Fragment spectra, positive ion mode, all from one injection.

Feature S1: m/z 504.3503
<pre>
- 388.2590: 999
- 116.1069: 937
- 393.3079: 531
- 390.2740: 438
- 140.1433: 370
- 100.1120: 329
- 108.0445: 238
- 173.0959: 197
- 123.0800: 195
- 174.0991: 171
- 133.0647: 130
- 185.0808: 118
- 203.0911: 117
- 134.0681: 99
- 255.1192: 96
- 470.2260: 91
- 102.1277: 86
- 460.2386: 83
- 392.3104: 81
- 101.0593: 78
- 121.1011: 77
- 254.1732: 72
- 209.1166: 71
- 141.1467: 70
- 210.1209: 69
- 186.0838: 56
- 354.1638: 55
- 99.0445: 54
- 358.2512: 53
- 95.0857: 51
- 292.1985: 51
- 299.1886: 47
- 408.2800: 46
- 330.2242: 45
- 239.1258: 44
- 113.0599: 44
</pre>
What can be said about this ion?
Low-mass fragments fit 140.1433 C9H18N+, 121.1011 C9H13+, 102.1277 C6H16N+, 100.1120 C6H14N+, 99.0445 C5H7O2+, 95.0857 C7H11+. RT 7.5 min.

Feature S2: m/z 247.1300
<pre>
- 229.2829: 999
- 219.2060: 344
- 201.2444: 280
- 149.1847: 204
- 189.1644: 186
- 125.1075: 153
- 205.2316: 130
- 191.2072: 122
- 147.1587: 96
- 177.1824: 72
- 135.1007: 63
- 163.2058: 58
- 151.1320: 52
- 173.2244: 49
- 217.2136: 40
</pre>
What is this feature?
Tentative composition C13H20NaO3+. This ion alone may not settle the call. Much of the strong signal is not assigned to this ion. RT 7.6 min.

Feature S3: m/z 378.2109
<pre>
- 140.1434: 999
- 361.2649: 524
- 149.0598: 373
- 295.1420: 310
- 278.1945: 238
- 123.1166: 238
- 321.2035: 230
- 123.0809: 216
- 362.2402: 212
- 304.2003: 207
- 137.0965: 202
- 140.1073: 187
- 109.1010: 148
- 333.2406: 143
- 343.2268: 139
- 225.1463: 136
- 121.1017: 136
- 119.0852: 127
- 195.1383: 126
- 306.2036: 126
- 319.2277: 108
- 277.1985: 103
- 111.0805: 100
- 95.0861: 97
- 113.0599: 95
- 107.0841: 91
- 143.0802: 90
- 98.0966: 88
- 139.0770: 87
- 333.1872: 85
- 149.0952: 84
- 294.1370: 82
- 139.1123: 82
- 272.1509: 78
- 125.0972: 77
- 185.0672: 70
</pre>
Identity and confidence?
Tentative composition C17H32NO8+. This spectrum alone may not be enough to confirm it. RT 7.6 min.
Peak assignments: m/z 95.0861 C7H11+ | m/z 109.1010 C8H13+ | m/z 111.0805 C7H11O+ | m/z 113.0599 C6H9O2+ | m/z 119.0852 C9H11+ | m/z 121.1017 C9H13+ | m/z 123.0809 C8H11O+ | m/z 123.1166 C9H15+ | m/z 125.0972 C8H13O+ | m/z 137.0965 C9H13O+ | m/z 139.1123 C9H15O+ | m/z 149.0598 C9H9O2+ | m/z 149.0952 C10H13O+ | m/z 195.1383 C12H19O2+ loss of C5H13NO6 | m/z 272.1509 C13H22NO5+ loss of C4H10O3 | m/z 278.1945 C13H28NO5+ loss of C4H4O3 | m/z 295.1420 C15H21NO5+•

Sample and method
Organism or sample type: Homo sapiens
MS platform: LTQ Orbitrap Velos
Study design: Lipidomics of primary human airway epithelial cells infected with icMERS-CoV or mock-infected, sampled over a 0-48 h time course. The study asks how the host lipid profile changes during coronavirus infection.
This injection: time: 12 h; material: primary human airway epithelial cells; treatment: mock infection; method: lipidomics LC-MS/MS positive mode, HSS T3 column, LTQ Orbitrap Velos
Project: Primary human airway epithelial cells lipidome response to an icMERS coronavirus MHAE003
